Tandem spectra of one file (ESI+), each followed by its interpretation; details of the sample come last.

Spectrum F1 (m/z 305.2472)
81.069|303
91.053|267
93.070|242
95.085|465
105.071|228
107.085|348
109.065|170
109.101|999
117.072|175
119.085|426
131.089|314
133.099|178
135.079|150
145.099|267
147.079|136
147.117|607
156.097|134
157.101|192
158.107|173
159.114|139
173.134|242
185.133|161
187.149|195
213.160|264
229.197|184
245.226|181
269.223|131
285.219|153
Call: Composition C20H33O2+; not identified further. Eluted at 604 s.

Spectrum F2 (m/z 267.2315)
57.069|46 [C4H9+]
77.038|34
81.070|41 [C6H9+]
85.028|999 [C4H5O2+]
86.031|31
86.035|31
93.069|33
95.085|95 [C7H11+]
97.100|29
110.108|34
111.122|37
113.059|137 [C6H9O2+]
119.086|40 [C9H11+]
123.119|42
124.046|37
127.077|29
133.098|52
142.074|45
143.084|39
150.975|69
161.131|46
170.106|35
171.113|29
191.176|35
197.129|39
205.173|65
229.189|31
267.228|265
Call: C17H31O2+; most likely C17H30O2 as [M+H]+. No structure assigned. Eluted at 606 s.
Possible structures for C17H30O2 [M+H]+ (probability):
- 0.16 CCCCCCCCCCCC1CC(=O)C=C(C)O1 (in silico)
- 0.84 none of these

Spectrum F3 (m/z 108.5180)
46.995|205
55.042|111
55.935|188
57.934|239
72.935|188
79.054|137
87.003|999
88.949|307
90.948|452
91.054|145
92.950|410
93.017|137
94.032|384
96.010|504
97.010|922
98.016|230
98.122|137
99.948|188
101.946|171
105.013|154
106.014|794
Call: No confident formula. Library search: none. Eluted at 607 s.

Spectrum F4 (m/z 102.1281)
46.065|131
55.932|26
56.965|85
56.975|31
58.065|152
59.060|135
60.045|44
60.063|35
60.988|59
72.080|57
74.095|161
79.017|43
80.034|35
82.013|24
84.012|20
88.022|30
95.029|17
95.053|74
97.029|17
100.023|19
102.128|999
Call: Composition C6H16N+; not identified further. This scan alone may not settle the call. Eluted at 608 s.

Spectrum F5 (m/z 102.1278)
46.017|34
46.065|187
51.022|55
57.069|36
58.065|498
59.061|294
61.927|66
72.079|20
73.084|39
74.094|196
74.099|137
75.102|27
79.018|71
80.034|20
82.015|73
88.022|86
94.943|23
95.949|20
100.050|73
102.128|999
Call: Tentatively Triethylamine, CCN(CC)CC (C6H15N, [M+H]+). Eluted at 609 s.

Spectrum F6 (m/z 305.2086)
81.069|329 [C6H9+]
91.055|150 [C7H7+]
93.071|246 [C7H9+]
95.086|266 [C7H11+]
105.070|299 [C8H9+]
107.084|349
109.101|244 [C8H13+]
119.086|216 [C9H11+]
121.102|238 [C9H13+]
125.024|240
127.111|249 [C8H15O+]
131.084|133
133.062|190 [C7H10NaO+]
133.101|122 [C10H13+]
135.116|179 [C10H15+]
145.099|275
145.111|133
147.117|188 [C11H15+]
149.096|227 [C10H13O+]
159.115|246
173.130|133
187.150|129
189.165|172
201.165|253 [C15H21+]
215.180|172 [C16H23+]
287.197|133 [C17H28NaO2+]
287.236|153
305.209|999 [C17H30NaO3+ (precursor)]
Call: Composition C17H30NaO3+; not identified further. This ion alone may not settle the call. Eluted at 610 s.

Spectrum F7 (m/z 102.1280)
46.066|108 [C2H8N+]
55.933|17
56.965|43
58.065|268 [C3H8N+]
59.062|112
61.927|15
72.081|124 [C4H10N+]
73.090|26
74.096|244 [C4H12N+]
75.102|15
83.015|17
88.025|36
95.019|88
95.945|26
102.127|999 [C6H16N+ (precursor)]
Call: Tentatively Triethylamine, CCN(CC)CC (C6H15N, [M+H]+). Likely class: Organonitrogen compounds. This scan alone may not settle the call. Eluted at 611 s.
Possible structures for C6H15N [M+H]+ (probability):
- 0.61 Triethylamine, CCN(CC)CC
- 0.39 none of these

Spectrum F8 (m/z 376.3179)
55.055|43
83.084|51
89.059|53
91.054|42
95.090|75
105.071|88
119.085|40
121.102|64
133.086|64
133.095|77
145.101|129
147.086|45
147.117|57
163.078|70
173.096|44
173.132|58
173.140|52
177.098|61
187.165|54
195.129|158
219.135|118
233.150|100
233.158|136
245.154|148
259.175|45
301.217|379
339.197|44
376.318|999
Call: Small ions: 173.132 C13H17+, 147.117 C11H15+, 145.101 C11H13+, 121.102 C9H13+, 119.085 C9H11+, 91.054 C7H7+, 89.059 C4H9O2+, 55.055 C4H7+. No confident formula. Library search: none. Eluted at 614 s.

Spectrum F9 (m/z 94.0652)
51.024|23
52.030|23
53.039|209 [C4H5+]
65.037|20
67.054|19 [C5H7+]
68.025|20
77.037|25
78.034|105 [C5H4N+]
79.035|15
79.043|39
80.035|22
80.931|17
89.040|20
91.054|29
92.050|29
94.065|999 [C6H8N+ (precursor)]
Call: Composition C6H8N+; not identified further. This scan alone may not settle the call. Eluted at 615 s.

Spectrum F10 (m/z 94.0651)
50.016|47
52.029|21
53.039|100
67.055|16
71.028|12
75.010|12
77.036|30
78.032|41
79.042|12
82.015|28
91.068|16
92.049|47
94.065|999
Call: Composition C6H8N+; not identified further. This scan alone may not settle the call. Eluted at 616 s.

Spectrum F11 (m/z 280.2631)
55.054|485 [C4H7+]
57.070|196 [C4H9+]
67.054|257 [C5H7+]
69.070|439 [C5H9+]
79.054|179 [C6H7+]
81.070|515 [C6H9+]
83.086|336 [C6H11+]
91.053|188 [C7H7+]
93.069|304 [C7H9+]
95.085|999 [C7H11+]
97.101|318 [C7H13+]
100.075|333 [C5H10NO+]
105.069|151 [C8H9+]
107.085|286 [C8H11+]
109.102|549 [C8H13+]
111.080|160 [C7H11O+]
111.117|147 [C8H15+]
114.091|158 [C6H12NO+]
119.085|307 [C9H11+]
121.100|286
123.116|248 [C9H15+]
133.102|241 [C10H13+]
137.132|154 [C10H17+]
147.116|208 [C11H15+]
161.131|162
163.148|149 [C12H19+]
245.226|295 [C18H29+]
263.237|349 [C18H31O+]
Call: A weak lead: FA 18:2 amide, C18H33NO, [M+H]+. Eluted at 616 s.

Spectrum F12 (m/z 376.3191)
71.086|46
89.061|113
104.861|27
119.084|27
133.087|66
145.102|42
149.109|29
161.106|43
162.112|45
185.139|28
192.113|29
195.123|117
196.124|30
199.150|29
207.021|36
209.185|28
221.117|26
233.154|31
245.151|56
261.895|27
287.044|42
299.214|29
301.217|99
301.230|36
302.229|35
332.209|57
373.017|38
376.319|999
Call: Small ions: 145.102 C11H13+, 89.061 C4H9O2+, 71.086 C5H11+. Often a marker: 89.061 (polyethylene glycol unit); isomers are possible. No confident formula. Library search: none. Eluted at 616 s.

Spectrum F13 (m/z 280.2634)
55.054|615 [C4H7+]
57.070|192 [C4H9+]
67.054|354 [C5H7+]
69.070|469 [C5H9+]
79.054|132 [C6H7+]
81.070|758 [C6H9+]
83.086|436 [C6H11+]
91.055|159 [C7H7+]
93.070|309 [C7H9+]
95.086|999 [C7H11+]
97.065|182 [C6H9O+]
97.101|389 [C7H13+]
100.076|165 [C5H10NO+]
105.069|177 [C8H9+]
107.086|209 [C8H11+]
109.101|559 [C8H13+]
114.091|193 [C6H12NO+]
119.085|159 [C9H11+]
121.101|181 [C9H13+]
123.117|245 [C9H15+]
133.101|158 [C10H13+]
147.116|132
149.133|122 [C11H17+]
161.135|137
163.148|132 [C12H19+]
179.179|130 [C13H23+]
245.228|259 [C18H29+]
263.236|309 [C18H31O+]
Call: A weak lead: FA 18:2 amide, C18H33NO, [M+H]+. Eluted at 617 s.

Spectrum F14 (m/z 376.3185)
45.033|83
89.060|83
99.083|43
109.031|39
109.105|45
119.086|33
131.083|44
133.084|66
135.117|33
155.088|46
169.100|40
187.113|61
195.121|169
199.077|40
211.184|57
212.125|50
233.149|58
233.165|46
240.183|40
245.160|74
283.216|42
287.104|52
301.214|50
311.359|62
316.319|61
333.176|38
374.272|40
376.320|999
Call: Small ions: 135.117 C10H15+, 119.086 C9H11+, 89.060 C4H9O2+, 45.033 C2H5O+. Often a marker: 89.060 (polyethylene glycol unit); isomers are possible. No confident formula. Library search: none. Eluted at 617 s.

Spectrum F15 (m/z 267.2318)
69.068|59
81.069|62
85.028|999 [C4H5O2+]
86.031|47
93.070|82 [C7H9+]
95.084|127
100.038|50
105.071|89 [C8H9+]
113.058|89
121.101|44 [C9H13+]
123.116|52
131.091|43
144.107|89
148.113|45
153.077|47
155.064|42
157.101|43
165.068|41
170.111|49
184.148|47
185.135|56
191.188|43
197.149|52
199.149|43
211.170|45 [C13H23O2+]
213.168|49
221.909|65
267.230|219 [C17H31O2+ (precursor)]
Call: Best ion formula, uncertain: C17H31O2+. Eluted at 618 s.
Possible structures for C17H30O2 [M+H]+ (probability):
- 0.46 Hydroprene, CCOC(=O)C=C(C)C=CCC(C)CCCC(C)C
- 0.05 CC1(C)CCCC2(C)C1C(O)CC1(C)OCCCC12
- 0.49 none of these

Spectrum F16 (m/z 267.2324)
69.069|45
83.085|39
85.028|999 [C4H5O2+]
86.031|32
95.015|37
95.085|73 [C7H11+]
97.101|46 [C7H13+]
105.071|61
109.106|44
110.103|33
111.081|49 [C7H11O+]
113.058|136
121.100|50
142.077|63
143.085|65
156.140|34
157.101|50
159.114|33
163.148|42 [C12H19+]
165.095|36
169.110|35
175.111|32
185.132|41
209.194|48
210.234|54
225.230|50
236.159|47
267.229|270
Call: Best ion formula, uncertain: C17H31O2+. This scan alone may not settle the call. Eluted at 619 s.
Possible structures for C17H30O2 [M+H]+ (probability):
- 0.17 Hydroprene, CCOC(=O)C=C(C)C=CCC(C)CCCC(C)C
- 0.03 13-hydroxy-5,9,13-trimethyltetradeca-4,6-dien-3-one, CCC(=O)C=C(C)C=CCC(C)CCCC(C)(C)O
- 0.80 none of these

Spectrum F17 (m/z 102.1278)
46.066|101 [C2H8N+]
55.053|30 [C4H7+]
57.935|24
58.066|318 [C3H8N+]
59.049|47
59.060|259
72.082|26
73.082|18
74.097|174 [C4H12N+]
81.036|45
82.014|41
88.025|18
102.128|999 [C6H16N+ (precursor)]
Call: Tentatively Triethylamine, CCN(CC)CC (C6H15N, [M+H]+). Likely class: Organonitrogen compounds. This scan alone may not settle the call. Eluted at 620 s.
Possible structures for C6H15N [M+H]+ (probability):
- 0.63 Triethylamine, CCN(CC)CC
- 0.37 none of these

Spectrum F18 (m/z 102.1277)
46.065|41 [C2H8N+]
52.054|19
58.065|387 [C3H8N+]
58.953|72
59.061|50
60.045|19
70.011|17
72.082|15
74.097|106 [C4H12N+]
75.099|22
75.945|19
88.023|97
95.018|21
97.007|22
100.073|27
102.128|999 [C6H16N+ (precursor)]
Call: Tentatively Triethylamine, CCN(CC)CC (C6H15N, [M+H]+). Likely class: Organonitrogen compounds. This scan alone may not settle the call. Eluted at 621 s.
Possible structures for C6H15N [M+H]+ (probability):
- 0.63 Triethylamine, CCN(CC)CC
- 0.37 none of these

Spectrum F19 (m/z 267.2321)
81.070|46 [C6H9+]
83.084|38
85.028|999 [C4H5O2+]
85.065|34
87.032|34
95.086|111 [C7H11+]
97.064|46 [C6H9O+]
97.102|33
105.074|36
107.086|31
111.080|59 [C7H11O+]
111.117|33
113.060|46 [C6H9O2+]
121.102|28
124.056|30
133.099|32
135.116|31
137.129|46
144.103|41
145.099|37
157.100|31
167.087|36
183.123|44
197.133|36
238.915|39
265.211|46
265.224|46
267.234|211 [C17H31O2+ (precursor)]
Call: Best ion formula, uncertain: C17H31O2+. Eluted at 624 s.
Possible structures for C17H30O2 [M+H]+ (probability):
- 0.46 Hydroprene, CCOC(=O)C=C(C)C=CCC(C)CCCC(C)C
- 0.54 none of these

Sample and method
Sample origin: Dictyotales
MS platform: UHPLC-ESI-MS qTof
Preparation in this study: Algal samples extracted, analysed by UHPLC-ESI-qTOF MS/MS.
Title: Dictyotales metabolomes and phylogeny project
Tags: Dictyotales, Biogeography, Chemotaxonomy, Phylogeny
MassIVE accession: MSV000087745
